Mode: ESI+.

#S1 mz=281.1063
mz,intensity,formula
114.9640,6,
119.0466,6,C6H5N3+•
122.0741,5,C3H12N3S+
123.0545,7,C6H7N2O+
123.0794,61,C8H11O+
126.0381,7,
135.0340,6,
136.0765,9,
165.0777,6,C7H9N4O+
178.9525,5,
206.0534,7,
213.9217,6,
238.1757,8,
260.9310,7,
264.1176,6,
276.0479,6,
279.1877,6,
281.1058,100,C12H17N4O2S+ precursor
ID: [M+H]+ of C12H16N4O2S; best candidate, uncertain: Cc1ncc(Cn2c(C)c(CCO)sc2=O)c(N)n1. A better scan would help confirm this. Confidence 0.59. Retention time: 1.5 min.
Structure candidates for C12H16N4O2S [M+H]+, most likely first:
  Cc1ncc(Cn2c(C)c(CCO)sc2=O)c(N)n1, p=59%
  not listed, p=41%

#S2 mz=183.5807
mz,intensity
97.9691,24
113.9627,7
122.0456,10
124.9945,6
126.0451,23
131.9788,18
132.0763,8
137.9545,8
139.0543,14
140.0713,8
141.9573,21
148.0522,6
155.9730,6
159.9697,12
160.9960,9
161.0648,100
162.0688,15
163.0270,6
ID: No annotation. Retention time: 2.4 min.

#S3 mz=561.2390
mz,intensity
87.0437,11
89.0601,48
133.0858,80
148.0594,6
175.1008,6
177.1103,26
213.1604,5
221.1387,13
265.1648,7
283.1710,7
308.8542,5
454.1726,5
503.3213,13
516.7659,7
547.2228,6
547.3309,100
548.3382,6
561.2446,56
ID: By mass alone: 89.0601 C4H9O2+, 87.0437 C4H7O2+. Retention time: 2.9 min.

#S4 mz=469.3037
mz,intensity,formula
80.0540,8,
89.0604,13,C4H9O2+
121.0989,7,
143.1060,100,C8H15O2+
144.1082,8,
166.0981,9,
187.1358,10,
236.0597,8,
237.7578,7,
243.1417,7,
263.0803,6,
265.0771,7,
266.1201,8,
270.9201,7,
273.1387,8,
349.6645,10,
393.1999,8,
429.2585,6,
ID: Ion formula probably C22H45O10+. A better scan would help confirm this. Confidence 0.89. Retention time: 4.3 min.

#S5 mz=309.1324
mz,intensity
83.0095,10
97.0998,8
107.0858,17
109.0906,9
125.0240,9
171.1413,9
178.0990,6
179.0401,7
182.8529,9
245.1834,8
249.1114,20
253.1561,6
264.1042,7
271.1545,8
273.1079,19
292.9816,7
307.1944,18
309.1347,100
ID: Neutral losses: C2H4O2 to 249.1114. By mass alone: 125.0240 C6H5O3+, 107.0858 C8H11+. Retention time: 4.5 min.

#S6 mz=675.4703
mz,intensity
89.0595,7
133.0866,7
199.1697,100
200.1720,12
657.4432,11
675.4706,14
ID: [M+NH4]+ of C32H64O13; best candidate, uncertain: CCCCCCCCCC(=O)OCCOCCOCCOCCOCCOCCOCCOCCOCCOCCOCCO. The selected precursor is its M+1 isotope peak. Confidence 0.60. Retention time: 5.6 min.

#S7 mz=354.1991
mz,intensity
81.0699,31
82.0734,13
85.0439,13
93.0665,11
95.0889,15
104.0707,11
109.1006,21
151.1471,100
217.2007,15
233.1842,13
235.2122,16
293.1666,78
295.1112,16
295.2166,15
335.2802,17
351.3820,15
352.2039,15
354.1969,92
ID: By mass alone: 151.1471 C11H19+, 109.1006 C8H13+, 104.0707 C4H10NO2+, 81.0699 C6H9+. Retention time: 5.8 min.

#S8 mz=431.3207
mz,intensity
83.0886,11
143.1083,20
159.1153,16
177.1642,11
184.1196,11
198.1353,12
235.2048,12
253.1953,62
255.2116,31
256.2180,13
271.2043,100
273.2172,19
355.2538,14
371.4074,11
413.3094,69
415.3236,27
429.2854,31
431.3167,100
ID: Neutral losses: H2O to 413.3094. Retention time: 6.1 min.

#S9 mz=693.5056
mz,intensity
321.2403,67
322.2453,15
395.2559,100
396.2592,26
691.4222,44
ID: Ion formula probably C42H70NaO6+. Confidence 0.65. Retention time: 6.6 min.

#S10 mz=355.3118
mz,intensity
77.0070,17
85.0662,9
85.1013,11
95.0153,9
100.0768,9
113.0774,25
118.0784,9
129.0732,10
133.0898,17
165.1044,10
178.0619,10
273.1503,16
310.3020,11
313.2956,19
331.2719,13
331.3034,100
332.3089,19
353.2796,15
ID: By mass alone: 85.1013 C6H13+. Retention time: 7.9 min.

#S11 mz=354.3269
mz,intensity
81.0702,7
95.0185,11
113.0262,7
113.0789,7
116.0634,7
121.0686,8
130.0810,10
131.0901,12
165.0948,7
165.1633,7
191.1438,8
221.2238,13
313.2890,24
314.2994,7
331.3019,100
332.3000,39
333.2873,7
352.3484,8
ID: By mass alone: 81.0702 C6H9+. Retention time: 7.9 min.

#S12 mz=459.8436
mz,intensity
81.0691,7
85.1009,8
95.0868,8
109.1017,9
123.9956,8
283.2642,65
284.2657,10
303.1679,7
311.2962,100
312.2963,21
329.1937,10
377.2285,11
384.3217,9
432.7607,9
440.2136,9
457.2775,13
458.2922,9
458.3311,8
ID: By mass alone: 109.1017 C8H13+, 85.1009 C6H13+, 81.0691 C6H9+. Retention time: 8.0 min.

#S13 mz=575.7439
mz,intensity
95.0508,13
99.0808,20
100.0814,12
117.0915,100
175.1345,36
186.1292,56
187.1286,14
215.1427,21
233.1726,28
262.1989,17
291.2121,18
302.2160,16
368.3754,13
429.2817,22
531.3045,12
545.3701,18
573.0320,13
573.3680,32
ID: By mass alone: 117.0915 C6H13O2+, 99.0808 C6H11O+. Retention time: 9.0 min.

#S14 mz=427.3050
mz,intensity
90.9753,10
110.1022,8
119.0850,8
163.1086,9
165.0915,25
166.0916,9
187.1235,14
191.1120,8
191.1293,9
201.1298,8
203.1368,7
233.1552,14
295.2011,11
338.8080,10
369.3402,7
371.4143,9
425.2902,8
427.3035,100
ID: By mass alone: 165.0915 C10H13O2+, 119.0850 C9H11+. Retention time: 9.5 min.

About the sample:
Source: Homo sapiens
Mass spectrometer: maXis impact HD
Extract: 90% ethanol-water
Material: stool (fecal swab)
Method: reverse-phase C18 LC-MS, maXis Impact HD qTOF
Study: American Gut Phase 1 - Metabolomics
Keywords: human, stool, fecal, metabolome
MassIVE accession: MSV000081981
